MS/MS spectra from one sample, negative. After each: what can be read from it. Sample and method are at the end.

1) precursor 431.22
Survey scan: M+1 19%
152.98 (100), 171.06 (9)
Best ion formula, uncertain: C21H36O7P-. A better scan would help confirm this. RT = 47.0 min Collision energy 35.

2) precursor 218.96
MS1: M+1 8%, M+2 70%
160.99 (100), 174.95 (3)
Best ion formula, uncertain: C8H5Cl2O3-. A better scan would help confirm this. RT = 47.0 min Collision energy 35.

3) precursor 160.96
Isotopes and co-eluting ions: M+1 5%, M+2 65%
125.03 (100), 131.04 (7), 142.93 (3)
Best ion formula, uncertain: C6H3Cl2O-. A better scan would help confirm this. RT = 47.0 min Collision energy 35.

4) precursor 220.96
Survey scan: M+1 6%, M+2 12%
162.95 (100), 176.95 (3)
Best ion formula, uncertain: C8H5Cl2O3-. What was isolated is the M+2 isotope of that ion. RT = 47.0 min Collision energy 35.

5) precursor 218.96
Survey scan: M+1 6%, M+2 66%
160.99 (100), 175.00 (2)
Best ion formula, uncertain: C8H5Cl2O3-. A better scan would help confirm this. RT = 47.0 min Collision energy 35.

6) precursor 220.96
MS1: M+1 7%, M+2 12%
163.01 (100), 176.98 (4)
Best ion formula, uncertain: C8H5Cl2O3-. What was isolated is the M+2 isotope of that ion. RT = 47.0 min Collision energy 35.

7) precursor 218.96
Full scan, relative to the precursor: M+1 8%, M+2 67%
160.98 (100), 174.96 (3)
Best ion formula, uncertain: C8H5Cl2O3-. A better scan would help confirm this. RT = 47.1 min Collision energy 35.

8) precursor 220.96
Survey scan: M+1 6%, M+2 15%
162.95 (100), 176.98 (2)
Composition C8H5Cl2O3-; not identified further. What was isolated is the M+2 isotope of that ion. RT = 47.1 min Collision energy 35.

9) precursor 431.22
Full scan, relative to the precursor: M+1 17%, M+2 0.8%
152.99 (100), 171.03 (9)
Best ion formula, uncertain: C21H36O7P-. A better scan would help confirm this. RT = 47.1 min Collision energy 35.

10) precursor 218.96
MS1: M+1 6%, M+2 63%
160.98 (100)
Best ion formula, uncertain: C8H5Cl2O3-. RT = 47.1 min Collision energy 35.

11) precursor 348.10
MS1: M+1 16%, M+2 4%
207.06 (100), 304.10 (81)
[M-H]- of C16H19N3O4S; a weak lead is Ampicillin, CC1(C)SC2C(NC(=O)C(N)c3ccccc3)C(=O)N2C1C(=O)O or something close to it. A better scan would help confirm this. RT = 47.1 min Collision energy 35.
Structure candidates for C16H19N3O4S [M-H]-, most likely first: Ampicillin, CC1(C)SC2C(NC(=O)C(N)c3ccccc3)C(=O)N2C1C(=O)O 0.68; Penicillin T, CC1(C)SC2C(NC(=O)Cc3ccc(N)cc3)C(=O)N2C1C(=O)O 0.03; none of these 0.29

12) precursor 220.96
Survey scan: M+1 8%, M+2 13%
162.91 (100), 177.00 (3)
Composition C8H5Cl2O3-; not identified further. What was isolated is the M+2 isotope of that ion. RT = 47.1 min Collision energy 35.

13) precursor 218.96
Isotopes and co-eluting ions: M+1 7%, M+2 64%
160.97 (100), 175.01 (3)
Best ion formula, uncertain: C8H5Cl2O3-. RT = 47.1 min Collision energy 35.

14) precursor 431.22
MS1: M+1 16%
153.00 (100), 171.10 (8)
Likely the lipid LPA 18:3 (C21H37O7P, [M-H]-). RT = 47.1 min Collision energy 35.

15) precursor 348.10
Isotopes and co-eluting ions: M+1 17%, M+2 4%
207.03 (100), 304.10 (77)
[M-H]- of C16H19N3O4S; a weak lead is Ampicillin, CC1(C)SC2C(NC(=O)C(N)c3ccccc3)C(=O)N2C1C(=O)O or something close to it. A better scan would help confirm this. RT = 47.1 min Collision energy 35.
Structure candidates for C16H19N3O4S [M-H]-, most likely first: Ampicillin, CC1(C)SC2C(NC(=O)C(N)c3ccccc3)C(=O)N2C1C(=O)O 0.68; Penicillin T, CC1(C)SC2C(NC(=O)Cc3ccc(N)cc3)C(=O)N2C1C(=O)O 0.03; none of these 0.29

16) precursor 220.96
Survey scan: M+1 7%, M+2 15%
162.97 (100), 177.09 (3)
[M-H]- of C8H6Cl2O3; a weak lead is 2,4-Dichlorophenoxyacetic acid, O=C(O)COc1ccc(Cl)cc1Cl or something close to it. What was isolated is the M+2 isotope of that ion. RT = 47.1 min Collision energy 35.

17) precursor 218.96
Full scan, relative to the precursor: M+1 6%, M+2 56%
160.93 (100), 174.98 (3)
Composition C8H5Cl2O3-; not identified further. A better scan would help confirm this. RT = 47.1 min Collision energy 35.

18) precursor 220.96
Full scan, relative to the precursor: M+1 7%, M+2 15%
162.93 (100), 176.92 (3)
Composition C8H5Cl2O3-; not identified further. What was isolated is the M+2 isotope of that ion. RT = 47.2 min Collision energy 35.

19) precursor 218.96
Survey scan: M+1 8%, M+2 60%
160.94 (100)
Best ion formula, uncertain: C8H5Cl2O3-. A better scan would help confirm this. RT = 47.2 min Collision energy 35.

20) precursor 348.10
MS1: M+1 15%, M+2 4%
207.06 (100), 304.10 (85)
[M-H]- of C16H19N3O4S; a weak lead is Ampicillin, CC1(C)SC2C(NC(=O)C(N)c3ccccc3)C(=O)N2C1C(=O)O or something close to it. A better scan would help confirm this. RT = 47.2 min Collision energy 35.
Structure candidates for C16H19N3O4S [M-H]-, most likely first: Ampicillin, CC1(C)SC2C(NC(=O)C(N)c3ccccc3)C(=O)N2C1C(=O)O 0.68; Penicillin T, CC1(C)SC2C(NC(=O)Cc3ccc(N)cc3)C(=O)N2C1C(=O)O 0.03; none of these 0.29

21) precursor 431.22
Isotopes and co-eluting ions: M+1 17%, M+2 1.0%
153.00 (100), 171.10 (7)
Best ion formula, uncertain: C21H36O7P-. A better scan would help confirm this. RT = 47.2 min Collision energy 35.

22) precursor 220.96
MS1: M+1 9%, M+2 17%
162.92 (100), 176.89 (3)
Best ion formula, uncertain: C8H5Cl2O3-. What was isolated is the M+2 isotope of that ion. RT = 47.2 min Collision energy 35.

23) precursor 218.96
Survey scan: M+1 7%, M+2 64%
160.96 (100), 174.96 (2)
Best ion formula, uncertain: C8H5Cl2O3-. RT = 47.2 min Collision energy 35.

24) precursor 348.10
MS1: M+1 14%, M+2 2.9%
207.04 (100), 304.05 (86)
[M-H]- of C16H19N3O4S; a weak lead is Ampicillin, CC1(C)SC2C(NC(=O)C(N)c3ccccc3)C(=O)N2C1C(=O)O or something close to it. A better scan would help confirm this. RT = 47.2 min Collision energy 35.
Structure candidates for C16H19N3O4S [M-H]-, most likely first: Ampicillin, CC1(C)SC2C(NC(=O)C(N)c3ccccc3)C(=O)N2C1C(=O)O 0.68; Penicillin T, CC1(C)SC2C(NC(=O)Cc3ccc(N)cc3)C(=O)N2C1C(=O)O 0.03; none of these 0.29

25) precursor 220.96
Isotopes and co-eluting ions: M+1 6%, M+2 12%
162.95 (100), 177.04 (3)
Composition C8H5Cl2O3-; not identified further. What was isolated is the M+2 isotope of that ion. RT = 47.2 min Collision energy 35.

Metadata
Listed for the study as a whole: Jatropha curcas, blank sample
Mass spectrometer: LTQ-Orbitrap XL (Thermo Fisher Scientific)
Sample metadata: organism: Jatropha curcas; isolate: KDRI2022_SE15_JC0002; dev stage: stage 2; tissue: fruit
Dataset: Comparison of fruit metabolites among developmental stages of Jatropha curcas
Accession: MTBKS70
